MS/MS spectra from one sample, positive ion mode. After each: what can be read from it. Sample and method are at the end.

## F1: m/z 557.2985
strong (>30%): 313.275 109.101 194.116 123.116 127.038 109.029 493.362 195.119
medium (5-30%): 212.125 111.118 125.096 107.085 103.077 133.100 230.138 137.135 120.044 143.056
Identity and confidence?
Tentatively the lipid SQMG 16:0 (C25H48O11S, [M+H]+). tR 723 s.
Peaks: m/z 107.085 C8H11+; m/z 109.029 C6H5O2+; m/z 109.101 C8H13+; m/z 123.116 C9H15+; m/z 125.096 C8H13O+; m/z 127.038 C6H7O3+; m/z 195.119 C12H19S+; m/z 313.275 C19H37O3+

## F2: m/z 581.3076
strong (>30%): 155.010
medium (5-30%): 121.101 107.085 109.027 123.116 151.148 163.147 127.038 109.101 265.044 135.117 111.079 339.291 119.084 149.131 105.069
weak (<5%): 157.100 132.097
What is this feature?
Fragments with one fitting formula: 151.148 C11H19+, 135.117 C10H15+, 123.116 C9H15+, 109.101 C8H13+, 107.085 C8H11+, 105.069 C8H9+. Candidate ion formulas, none certain: C32H46NaO8+ 0.13. tR 724 s.

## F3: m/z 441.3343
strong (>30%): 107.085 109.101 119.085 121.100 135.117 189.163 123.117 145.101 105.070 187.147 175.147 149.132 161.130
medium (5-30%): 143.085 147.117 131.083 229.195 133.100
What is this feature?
Best ion formula, uncertain: C29H45O3+. tR 727 s.
Peaks: m/z 105.070 C8H9+; m/z 107.085 C8H11+; m/z 109.101 C8H13+; m/z 119.085 C9H11+; m/z 123.117 C9H15+; m/z 135.117 C10H15+; m/z 143.085 C11H11+; m/z 145.101 C11H13+; m/z 147.117 C11H15+; m/z 149.132 C11H17+; m/z 175.147 C13H19+; m/z 187.147 C14H19+; m/z 189.163 C14H21+; m/z 229.195 C17H25+

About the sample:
Species: Oldenlandia diffusa
Instrument: 6545 Q-TOF LC/MS
Preparation in this study: 50% ethanol extract; LC-Q-TOF (Agilent 6545), positive ion mode, data-dependent acquisition.
This injection: extract: 50% ethanol; material: herbal medicine (traditional Chinese medicine) extract
Dataset: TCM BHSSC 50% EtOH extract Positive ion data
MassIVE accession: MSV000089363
